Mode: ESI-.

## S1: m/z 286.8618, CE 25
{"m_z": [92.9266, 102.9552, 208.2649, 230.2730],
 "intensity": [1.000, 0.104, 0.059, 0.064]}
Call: Reads as inorganic or metal-containing ion. (p = 0.65). Retention time: 1107 s.

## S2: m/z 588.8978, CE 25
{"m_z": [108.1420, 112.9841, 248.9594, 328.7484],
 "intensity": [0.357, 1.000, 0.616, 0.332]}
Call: Reads as inorganic or metal-containing ion. (p = 0.65). Retention time: 1125 s.

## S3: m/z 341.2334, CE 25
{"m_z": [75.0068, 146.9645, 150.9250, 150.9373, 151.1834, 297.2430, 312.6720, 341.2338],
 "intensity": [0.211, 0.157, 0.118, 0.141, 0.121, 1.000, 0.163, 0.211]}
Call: Ion formula probably C19H33O5-. (p = 0.79). Retention time: 1116 s.
Fragment ions: 297.2430 C18H33O3- (CO2 lost); 341.2338 C19H33O5- (precursor)

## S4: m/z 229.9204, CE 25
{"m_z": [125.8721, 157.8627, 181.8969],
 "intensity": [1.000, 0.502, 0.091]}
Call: Reads as inorganic or metal-containing ion. (p = 0.80). Retention time: 1101 s.

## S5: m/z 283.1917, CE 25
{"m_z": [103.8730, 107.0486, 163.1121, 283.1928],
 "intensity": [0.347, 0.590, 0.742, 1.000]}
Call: Ion formula probably C16H27O4-. The spectrum may be mixed. Retention time: 1117 s.

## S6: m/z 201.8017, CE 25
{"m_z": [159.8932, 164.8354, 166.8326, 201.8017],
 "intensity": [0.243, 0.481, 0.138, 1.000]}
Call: Reads as inorganic or metal-containing ion. (p = 0.80). Retention time: 1117 s.

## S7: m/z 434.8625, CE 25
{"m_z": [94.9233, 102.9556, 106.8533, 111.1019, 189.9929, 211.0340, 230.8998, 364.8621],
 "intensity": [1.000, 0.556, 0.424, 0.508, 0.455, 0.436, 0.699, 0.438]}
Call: Reads as inorganic or metal-containing ion. (p = 0.65). Retention time: 1131 s.

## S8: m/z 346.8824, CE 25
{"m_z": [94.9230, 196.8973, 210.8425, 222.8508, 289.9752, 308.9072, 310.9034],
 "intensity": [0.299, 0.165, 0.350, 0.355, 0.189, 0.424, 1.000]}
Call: Reads as inorganic or metal-containing ion. (p = 0.80). Retention time: 1109 s.

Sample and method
Mass spectrometer: Thermo Q Exactive Orbitrap
Method: negative ion mode
Run type: pooled QC
This injection: material: Renal cancer cells (RCC4); chromatography: Reversed phase; ACQUITY UPLC CSH C18 (150 x 2.1mm,1.7um); sample source: Renal cancer cells (RCC4) Factor Value[Ion
Project: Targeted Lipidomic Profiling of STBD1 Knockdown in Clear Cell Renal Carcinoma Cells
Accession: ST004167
